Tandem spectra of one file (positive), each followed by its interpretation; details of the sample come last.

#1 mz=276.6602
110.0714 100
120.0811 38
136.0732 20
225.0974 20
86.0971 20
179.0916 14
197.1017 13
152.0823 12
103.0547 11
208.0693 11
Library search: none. No formula scored well. Elutes at 0.7 min.

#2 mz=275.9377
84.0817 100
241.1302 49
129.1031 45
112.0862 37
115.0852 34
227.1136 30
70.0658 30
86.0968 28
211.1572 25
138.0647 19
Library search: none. No formula scored well. Elutes at 0.9 min.

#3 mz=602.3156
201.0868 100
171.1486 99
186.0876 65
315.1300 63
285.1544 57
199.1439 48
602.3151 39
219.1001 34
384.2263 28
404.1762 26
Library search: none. No formula scored well. Elutes at 0.9 min.

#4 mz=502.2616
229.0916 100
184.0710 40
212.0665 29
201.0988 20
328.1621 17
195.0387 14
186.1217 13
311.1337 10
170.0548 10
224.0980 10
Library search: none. No formula scored well. Elutes at 1.4 min.

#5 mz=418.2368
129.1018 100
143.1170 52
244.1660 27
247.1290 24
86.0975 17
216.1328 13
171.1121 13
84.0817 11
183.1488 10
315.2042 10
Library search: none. Candidate ion formulas, none certain: C19H36N3O5S+ (75% of fragment height). Elutes at 1.7 min.

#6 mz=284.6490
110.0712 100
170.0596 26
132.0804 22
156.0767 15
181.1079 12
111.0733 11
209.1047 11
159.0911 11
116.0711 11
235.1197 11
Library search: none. No formula scored well. Elutes at 2.1 min.

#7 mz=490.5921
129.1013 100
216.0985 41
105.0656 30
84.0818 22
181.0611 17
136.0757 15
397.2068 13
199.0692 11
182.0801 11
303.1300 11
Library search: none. No formula scored well. Fragments with one fitting formula: 136.0757 C8H10NO+, 105.0656 C3H9N2O2+. Often a marker: 136.0757 (tyrosine immonium); isomers are possible. Elutes at 2.2 min.

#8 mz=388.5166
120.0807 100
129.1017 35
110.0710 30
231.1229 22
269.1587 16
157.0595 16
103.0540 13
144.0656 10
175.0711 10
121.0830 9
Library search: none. No formula scored well. Fragments with one fitting formula: 144.0656 C6H10NO3+, 110.0710 C5H8N3+, 103.0540 C8H7+. Often a marker: 110.0710 (histidine immonium); isomers are possible. Elutes at 2.3 min.

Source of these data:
Species: Mus musculus
Mass spectrometer: impact
Run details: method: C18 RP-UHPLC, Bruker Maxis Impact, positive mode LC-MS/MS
